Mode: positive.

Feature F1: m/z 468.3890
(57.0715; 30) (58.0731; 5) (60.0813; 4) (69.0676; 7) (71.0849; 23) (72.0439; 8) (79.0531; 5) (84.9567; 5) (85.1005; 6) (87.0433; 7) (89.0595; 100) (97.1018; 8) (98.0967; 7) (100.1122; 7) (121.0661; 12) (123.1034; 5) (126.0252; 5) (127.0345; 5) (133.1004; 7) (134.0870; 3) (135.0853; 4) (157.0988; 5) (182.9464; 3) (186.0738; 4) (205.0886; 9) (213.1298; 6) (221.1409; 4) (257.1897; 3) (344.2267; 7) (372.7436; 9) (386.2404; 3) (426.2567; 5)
Main product ions: 133.1004 C10H13+, 97.1018 C7H13+, 87.0433 C4H7O2+, 85.1005 C6H13+, 71.0849 C5H11+. Best ion formula, uncertain: C24H54NO7+. Confidence 0.63. Observed at 4.5 min.
Chance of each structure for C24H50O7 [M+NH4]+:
0.38 Hexaethylene glycol monododecyl ether, CCCCCCCCCCCCOCCOCCOCCOCCOCCOCCO
0.03 CCCCCCCCCCCCCOCC(O)COCCOCCOCCOCCO
0.59 something else

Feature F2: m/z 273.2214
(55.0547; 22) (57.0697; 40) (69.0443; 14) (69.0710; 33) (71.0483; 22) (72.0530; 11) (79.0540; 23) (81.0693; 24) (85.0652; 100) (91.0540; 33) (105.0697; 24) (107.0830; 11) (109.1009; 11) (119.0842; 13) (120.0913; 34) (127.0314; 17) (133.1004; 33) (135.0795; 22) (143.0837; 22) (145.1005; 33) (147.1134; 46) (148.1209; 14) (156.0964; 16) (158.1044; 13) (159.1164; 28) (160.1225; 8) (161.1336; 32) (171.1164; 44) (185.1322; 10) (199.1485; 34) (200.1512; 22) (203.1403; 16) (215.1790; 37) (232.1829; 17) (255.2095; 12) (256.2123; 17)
Precursor loses H2O to 255.2095. Assigned ions: 171.1164 C13H15+, 85.0652 C5H9O+. Ion C19H29O+, likely [M+H]+ of C19H28O; structure open. Confidence 0.86. Observed at 4.5 min.

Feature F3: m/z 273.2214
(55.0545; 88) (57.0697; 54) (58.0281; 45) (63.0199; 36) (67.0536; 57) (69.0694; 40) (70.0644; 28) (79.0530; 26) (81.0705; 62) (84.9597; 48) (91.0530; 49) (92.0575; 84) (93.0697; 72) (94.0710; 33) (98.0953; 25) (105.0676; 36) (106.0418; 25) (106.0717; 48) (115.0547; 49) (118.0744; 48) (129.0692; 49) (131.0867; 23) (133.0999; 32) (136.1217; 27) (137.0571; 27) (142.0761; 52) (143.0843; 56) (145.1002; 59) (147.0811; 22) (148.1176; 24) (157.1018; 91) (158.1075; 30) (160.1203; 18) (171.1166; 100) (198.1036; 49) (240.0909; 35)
Low-mass fragments fit 171.1166 C13H15+, 157.1018 C12H13+, 145.1002 C11H13+, 93.0697 C7H9+, 81.0705 C6H9+, 67.0536 C5H7+, 57.0697 C4H9+, 55.0545 C4H7+. Observed at 4.5 min.

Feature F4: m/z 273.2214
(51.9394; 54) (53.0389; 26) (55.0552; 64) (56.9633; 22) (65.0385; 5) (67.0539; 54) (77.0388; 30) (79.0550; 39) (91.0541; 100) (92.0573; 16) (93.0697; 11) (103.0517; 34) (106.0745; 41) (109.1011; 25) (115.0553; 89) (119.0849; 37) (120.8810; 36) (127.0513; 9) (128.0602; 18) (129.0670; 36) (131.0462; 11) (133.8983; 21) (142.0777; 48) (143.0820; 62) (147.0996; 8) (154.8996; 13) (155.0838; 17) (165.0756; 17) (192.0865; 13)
Fragments: 91.0541 C7H7+, 67.0539 C5H7+, 55.0552 C4H7+. Ion formula C19H29O+; adduct and structure open. Observed at 4.5 min.

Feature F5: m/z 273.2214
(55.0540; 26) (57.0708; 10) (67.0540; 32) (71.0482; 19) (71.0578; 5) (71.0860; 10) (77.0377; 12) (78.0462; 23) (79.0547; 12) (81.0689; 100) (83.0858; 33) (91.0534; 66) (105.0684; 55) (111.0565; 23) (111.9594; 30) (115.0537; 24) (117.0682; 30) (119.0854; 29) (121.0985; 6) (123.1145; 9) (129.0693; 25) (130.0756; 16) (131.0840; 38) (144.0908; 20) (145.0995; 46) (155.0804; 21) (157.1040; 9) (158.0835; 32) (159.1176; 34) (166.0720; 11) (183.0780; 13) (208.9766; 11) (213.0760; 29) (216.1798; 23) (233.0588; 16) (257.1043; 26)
Fragment formulas: 159.1176 C12H15+, 119.0854 C9H11+, 91.0534 C7H7+, 83.0858 C6H11+, 81.0689 C6H9+, 67.0540 C5H7+. Ion formula C19H29O+; adduct and structure open. Much of the strong signal is not assigned to this ion. Observed at 4.5 min.

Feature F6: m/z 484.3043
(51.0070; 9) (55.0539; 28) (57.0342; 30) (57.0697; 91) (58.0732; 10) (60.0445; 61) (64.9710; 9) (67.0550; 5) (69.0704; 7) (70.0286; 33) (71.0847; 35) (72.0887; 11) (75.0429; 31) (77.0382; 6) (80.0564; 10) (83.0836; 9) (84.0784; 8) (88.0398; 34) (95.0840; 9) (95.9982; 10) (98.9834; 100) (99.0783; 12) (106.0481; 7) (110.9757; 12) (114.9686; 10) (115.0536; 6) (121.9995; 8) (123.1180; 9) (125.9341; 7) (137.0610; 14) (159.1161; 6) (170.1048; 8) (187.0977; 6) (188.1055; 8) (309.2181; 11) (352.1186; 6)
Tentatively the lipid LPS O-16:0 (C22H46NO8P, [M+H]+). This scan alone may not settle the call. Confidence 0.64. Observed at 4.6 min.

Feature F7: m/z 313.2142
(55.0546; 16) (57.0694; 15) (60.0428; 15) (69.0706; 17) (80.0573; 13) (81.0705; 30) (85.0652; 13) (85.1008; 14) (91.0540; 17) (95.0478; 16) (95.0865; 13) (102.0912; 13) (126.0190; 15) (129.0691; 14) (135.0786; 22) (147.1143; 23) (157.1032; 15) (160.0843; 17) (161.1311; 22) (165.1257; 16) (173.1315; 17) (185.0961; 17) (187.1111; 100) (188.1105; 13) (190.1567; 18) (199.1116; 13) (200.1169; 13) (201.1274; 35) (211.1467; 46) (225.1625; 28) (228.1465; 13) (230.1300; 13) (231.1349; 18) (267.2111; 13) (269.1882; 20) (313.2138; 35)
Main product ions: 201.1274 C14H17O+, 187.1111 C13H15O+. Best ion formula, uncertain: C19H30NaO2+. Confidence 0.66. Observed at 4.6 min.

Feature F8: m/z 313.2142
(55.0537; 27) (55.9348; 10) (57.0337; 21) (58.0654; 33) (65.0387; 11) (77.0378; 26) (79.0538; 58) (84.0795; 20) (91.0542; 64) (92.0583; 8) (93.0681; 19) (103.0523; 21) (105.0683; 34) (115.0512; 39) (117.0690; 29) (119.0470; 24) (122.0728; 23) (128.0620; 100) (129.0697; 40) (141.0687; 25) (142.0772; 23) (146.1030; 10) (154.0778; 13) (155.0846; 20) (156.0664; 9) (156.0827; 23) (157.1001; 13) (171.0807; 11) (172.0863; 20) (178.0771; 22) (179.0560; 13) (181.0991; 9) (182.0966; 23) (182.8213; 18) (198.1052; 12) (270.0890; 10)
Low-mass fragments fit 129.0697 C10H9+, 117.0690 C9H9+, 91.0542 C7H7+, 79.0538 C6H7+, 77.0378 C6H5+, 58.0654 C3H8N+, 57.0337 C3H5O+, 55.0537 C4H7+. Often a marker: 91.0542 (benzyl or tropylium); isomers are possible. Observed at 4.6 min.

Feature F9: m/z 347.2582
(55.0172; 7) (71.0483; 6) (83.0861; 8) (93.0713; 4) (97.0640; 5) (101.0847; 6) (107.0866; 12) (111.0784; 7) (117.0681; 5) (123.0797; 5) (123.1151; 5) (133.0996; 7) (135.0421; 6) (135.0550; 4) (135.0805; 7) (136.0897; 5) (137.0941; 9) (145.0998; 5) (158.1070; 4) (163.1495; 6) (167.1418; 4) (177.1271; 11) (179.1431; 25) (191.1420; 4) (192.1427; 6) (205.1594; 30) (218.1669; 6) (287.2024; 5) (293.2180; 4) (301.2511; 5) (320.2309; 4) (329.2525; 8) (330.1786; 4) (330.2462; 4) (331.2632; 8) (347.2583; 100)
Ion formula C22H35O3+; adduct and structure open. Observed at 4.6 min.

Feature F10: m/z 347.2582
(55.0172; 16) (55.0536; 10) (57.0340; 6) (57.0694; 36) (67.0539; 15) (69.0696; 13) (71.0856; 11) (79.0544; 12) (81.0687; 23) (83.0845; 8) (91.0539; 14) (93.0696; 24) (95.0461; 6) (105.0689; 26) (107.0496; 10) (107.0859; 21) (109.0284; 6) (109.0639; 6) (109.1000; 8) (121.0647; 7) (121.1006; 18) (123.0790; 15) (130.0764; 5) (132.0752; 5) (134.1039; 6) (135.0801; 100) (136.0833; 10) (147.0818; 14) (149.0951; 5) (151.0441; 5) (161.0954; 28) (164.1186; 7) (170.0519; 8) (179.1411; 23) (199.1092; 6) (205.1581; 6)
Fragment formulas: 161.0954 C11H13O+, 135.0801 C9H11O+, 57.0694 C4H9+. Ion C22H35O3+, likely [M+H]+ of C22H34O3; structure open. Confidence 0.71. Observed at 4.6 min.

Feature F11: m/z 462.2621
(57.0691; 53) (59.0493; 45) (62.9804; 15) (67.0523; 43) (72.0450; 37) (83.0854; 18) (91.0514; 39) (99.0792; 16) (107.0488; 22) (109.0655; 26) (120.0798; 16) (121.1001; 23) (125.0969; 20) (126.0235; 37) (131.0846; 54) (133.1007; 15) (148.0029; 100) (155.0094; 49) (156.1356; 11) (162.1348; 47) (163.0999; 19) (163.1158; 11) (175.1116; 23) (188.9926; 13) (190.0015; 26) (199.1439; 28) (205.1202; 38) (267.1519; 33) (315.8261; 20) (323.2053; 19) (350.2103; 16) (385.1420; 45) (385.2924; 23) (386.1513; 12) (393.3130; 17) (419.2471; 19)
Low-mass fragments fit 131.0846 C10H11+, 125.0969 C8H13O+, 120.0798 C8H10N+, 109.0655 C7H9O+, 83.0854 C6H11+, 72.0450 C3H6NO+, 59.0493 C3H7O+, 57.0691 C4H9+. Often a marker: 120.0798 (phenylalanine immonium); isomers are possible. Observed at 4.6 min.

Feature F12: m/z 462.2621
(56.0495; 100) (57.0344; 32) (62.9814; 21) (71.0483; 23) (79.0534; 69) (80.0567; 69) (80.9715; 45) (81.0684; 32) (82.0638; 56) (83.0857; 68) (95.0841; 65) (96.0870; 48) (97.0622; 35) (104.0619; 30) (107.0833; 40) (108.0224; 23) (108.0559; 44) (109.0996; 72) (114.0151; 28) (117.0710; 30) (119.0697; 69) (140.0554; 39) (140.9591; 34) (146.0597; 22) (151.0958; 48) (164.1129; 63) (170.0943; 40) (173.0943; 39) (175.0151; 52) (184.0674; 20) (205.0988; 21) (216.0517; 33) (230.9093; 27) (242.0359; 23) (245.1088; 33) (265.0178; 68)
Low-mass fragments fit 119.0697 C5H11O3+, 83.0857 C6H11+, 79.0534 C6H7+, 56.0495 C3H6N+. Observed at 4.6 min.

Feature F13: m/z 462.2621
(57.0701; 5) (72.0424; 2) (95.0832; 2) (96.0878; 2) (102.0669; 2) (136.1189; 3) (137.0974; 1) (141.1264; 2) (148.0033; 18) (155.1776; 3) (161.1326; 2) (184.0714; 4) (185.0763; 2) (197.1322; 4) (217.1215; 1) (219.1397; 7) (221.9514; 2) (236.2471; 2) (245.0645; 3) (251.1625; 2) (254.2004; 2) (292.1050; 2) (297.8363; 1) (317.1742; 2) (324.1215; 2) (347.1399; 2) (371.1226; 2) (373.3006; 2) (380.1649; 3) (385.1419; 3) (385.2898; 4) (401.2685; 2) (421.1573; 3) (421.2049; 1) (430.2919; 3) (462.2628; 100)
Low-mass fragments fit 161.1326 C12H17+, 57.0701 C4H9+. Observed at 4.6 min.

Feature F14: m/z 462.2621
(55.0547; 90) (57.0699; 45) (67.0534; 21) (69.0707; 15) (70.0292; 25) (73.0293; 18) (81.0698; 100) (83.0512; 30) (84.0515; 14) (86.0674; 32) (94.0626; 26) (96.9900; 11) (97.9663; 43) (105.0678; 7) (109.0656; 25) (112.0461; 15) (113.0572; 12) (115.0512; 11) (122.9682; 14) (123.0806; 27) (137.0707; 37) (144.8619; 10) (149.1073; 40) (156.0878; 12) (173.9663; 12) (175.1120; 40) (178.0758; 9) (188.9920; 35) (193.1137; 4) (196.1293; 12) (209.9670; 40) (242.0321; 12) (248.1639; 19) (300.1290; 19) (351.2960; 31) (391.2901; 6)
Low-mass fragments fit 149.1073 C9H13N2+, 123.0806 C8H11O+, 109.0656 C7H9O+, 81.0698 C6H9+, 70.0292 C3H4NO+, 67.0534 C5H7+, 57.0699 C4H9+, 55.0547 C4H7+. Observed at 4.6 min.

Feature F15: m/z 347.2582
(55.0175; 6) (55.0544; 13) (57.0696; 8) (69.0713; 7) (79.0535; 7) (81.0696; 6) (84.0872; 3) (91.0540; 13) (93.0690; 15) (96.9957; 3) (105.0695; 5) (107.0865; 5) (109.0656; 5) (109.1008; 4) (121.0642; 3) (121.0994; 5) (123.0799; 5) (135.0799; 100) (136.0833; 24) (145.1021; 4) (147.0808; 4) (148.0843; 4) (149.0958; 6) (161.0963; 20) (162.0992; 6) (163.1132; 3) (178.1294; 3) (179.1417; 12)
Fragments: 161.0963 C11H13O+, 135.0799 C9H11O+. Ion C22H35O3+, likely [M+H]+ of C22H34O3; structure open. Confidence 0.72. Observed at 4.7 min.

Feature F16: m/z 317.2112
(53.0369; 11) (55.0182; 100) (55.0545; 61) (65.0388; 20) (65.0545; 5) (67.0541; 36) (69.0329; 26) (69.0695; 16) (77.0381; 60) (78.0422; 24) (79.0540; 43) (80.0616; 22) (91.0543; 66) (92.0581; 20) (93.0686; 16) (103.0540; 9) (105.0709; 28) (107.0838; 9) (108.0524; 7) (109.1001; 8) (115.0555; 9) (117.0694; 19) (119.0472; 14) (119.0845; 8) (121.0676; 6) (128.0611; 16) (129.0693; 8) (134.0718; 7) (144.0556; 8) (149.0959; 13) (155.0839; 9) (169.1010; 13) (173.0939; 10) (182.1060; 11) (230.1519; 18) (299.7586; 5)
Main product ions: 91.0543 C7H7+, 77.0381 C6H5+, 55.0545 C4H7+, 55.0182 C3H3O+. Ion C20H29O3+, likely [M+H]+ of C20H28O3; structure open. Confidence 0.77. Observed at 4.7 min.

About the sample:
Source: Tunicata
Instrument: 6545 Q-TOF LC/MS
Study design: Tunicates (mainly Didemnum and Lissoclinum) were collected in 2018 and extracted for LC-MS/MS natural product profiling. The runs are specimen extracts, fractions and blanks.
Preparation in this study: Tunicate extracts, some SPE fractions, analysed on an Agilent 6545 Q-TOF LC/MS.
Material: tunicate
Method: Agilent 6545 Q-TOF LC/MS
Data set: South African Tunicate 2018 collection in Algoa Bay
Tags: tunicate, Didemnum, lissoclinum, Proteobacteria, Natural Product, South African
